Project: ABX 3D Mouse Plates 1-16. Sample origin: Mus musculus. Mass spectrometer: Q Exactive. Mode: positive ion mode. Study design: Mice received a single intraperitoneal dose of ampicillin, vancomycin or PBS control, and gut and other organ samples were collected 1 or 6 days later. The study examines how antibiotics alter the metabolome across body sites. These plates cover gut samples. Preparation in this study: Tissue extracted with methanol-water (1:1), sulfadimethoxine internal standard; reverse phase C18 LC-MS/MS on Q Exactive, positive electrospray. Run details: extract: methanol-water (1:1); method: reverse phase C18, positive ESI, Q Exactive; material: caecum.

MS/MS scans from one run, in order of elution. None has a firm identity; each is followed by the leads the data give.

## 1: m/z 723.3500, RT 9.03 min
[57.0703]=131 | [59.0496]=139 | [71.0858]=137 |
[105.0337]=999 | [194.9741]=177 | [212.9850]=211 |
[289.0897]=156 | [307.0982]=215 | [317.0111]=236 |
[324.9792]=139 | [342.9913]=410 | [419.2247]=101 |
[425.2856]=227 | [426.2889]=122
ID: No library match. Formula: undetermined. Low-mass fragments fit 71.0858 C5H11+, 59.0496 C3H7O+, 57.0703 C4H9+.

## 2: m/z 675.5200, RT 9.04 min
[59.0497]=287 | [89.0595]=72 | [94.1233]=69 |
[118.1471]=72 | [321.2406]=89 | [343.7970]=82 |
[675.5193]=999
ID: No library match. Formula: undetermined. Low-mass fragments fit 89.0595 C4H9O2+, 59.0497 C3H7O+. Commonly read as 89.0595 (polyethylene glycol unit), though other structures fit.

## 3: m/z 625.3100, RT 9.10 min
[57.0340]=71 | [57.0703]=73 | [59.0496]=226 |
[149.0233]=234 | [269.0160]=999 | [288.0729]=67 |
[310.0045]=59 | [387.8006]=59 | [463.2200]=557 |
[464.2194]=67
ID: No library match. Formula: undetermined. Low-mass fragments fit 59.0496 C3H7O+, 57.0703 C4H9+, 57.0340 C3H5O+.

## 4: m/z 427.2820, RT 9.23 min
[63.9369]=39 | [74.9480]=47 | [176.9342]=51 |
[185.0217]=50 C9H6NaO3+ | [315.1570]=203 C17H24NaO4+ | [407.7258]=55 |
[427.2837]=999 C25H40NaO4+ (precursor)
ID: Tentative composition C25H40NaO4+. Confidence 0.66.

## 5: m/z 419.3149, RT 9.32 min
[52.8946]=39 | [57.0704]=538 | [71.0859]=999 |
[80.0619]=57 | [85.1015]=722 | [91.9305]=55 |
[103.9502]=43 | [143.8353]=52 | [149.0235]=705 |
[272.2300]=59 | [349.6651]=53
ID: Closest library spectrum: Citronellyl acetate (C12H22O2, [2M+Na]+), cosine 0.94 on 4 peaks; too weak to name it. Candidate ion formulas, none certain: C26H43O4+ (73% of fragment height). If right, neutral C26H42O4, [M+H]+. Under C26H43O4+: peaks explained: 149.0235 C8H5O3+, 85.1015 C6H13+, 71.0859 C5H11+, 57.0704 C4H9+.

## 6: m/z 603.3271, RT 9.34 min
[57.0339]=85 C3H5O+ | [59.0496]=259 C3H7O+ | [71.0495]=110 C4H7O+ |
[81.0701]=73 C6H9+ | [120.9659]=214 | [145.0862]=627 C7H13O3+ |
[195.0032]=136 C3H9NaO6P+ | [211.1725]=73 | [247.0347]=268 C7H13NaO6P+ |
[265.0450]=999 C7H15NaO7P+ | [339.2912]=599 | [441.2422]=71 |
[459.2484]=649 C21H41NaO7P+ | [603.3296]=476 C28H53NaO10P+ (precursor)
ID: Tentative composition C28H53NaO10P+.

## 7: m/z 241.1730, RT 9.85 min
[54.0270]=29 | [83.0856]=118 C6H11+ | [91.9284]=40 |
[100.1122]=779 C6H14N+ | [176.1587]=32 | [223.1102]=32 |
[241.1735]=999 C13H25N2S+ (precursor)
ID: Likely formula C13H24N2S ([M+H]+, ion C13H25N2S+). Confidence 0.87.
Possible structures for C13H24N2S [M+H]+ (probability): 0.23 N,N'-Dicyclohexylthiourea, S=C(NC1CCCCC1)NC1CCCCC1 | 0.03 N-cyclohexyl-4-methylpiperidine-1-carbothioamide, CC1CCN(C(=S)NC2CCCCC2)CC1 | 0.74 none of these

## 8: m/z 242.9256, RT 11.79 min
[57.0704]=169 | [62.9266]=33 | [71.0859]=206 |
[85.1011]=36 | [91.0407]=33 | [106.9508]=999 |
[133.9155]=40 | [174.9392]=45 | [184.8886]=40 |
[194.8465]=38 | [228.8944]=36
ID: Reads as salt cluster ion (C3HO4F3Na2K+). Confidence 0.97.

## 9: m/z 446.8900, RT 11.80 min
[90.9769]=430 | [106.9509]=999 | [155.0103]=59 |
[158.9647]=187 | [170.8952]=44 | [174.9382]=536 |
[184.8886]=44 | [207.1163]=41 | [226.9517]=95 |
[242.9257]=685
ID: Reads as inorganic or metal-containing ion. Confidence 0.80.

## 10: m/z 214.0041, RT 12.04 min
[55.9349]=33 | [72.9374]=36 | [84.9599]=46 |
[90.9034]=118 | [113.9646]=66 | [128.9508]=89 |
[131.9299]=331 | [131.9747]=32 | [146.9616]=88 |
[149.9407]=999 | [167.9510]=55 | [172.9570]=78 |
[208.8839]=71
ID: Reads as inorganic or metal-containing ion. Confidence 0.80.
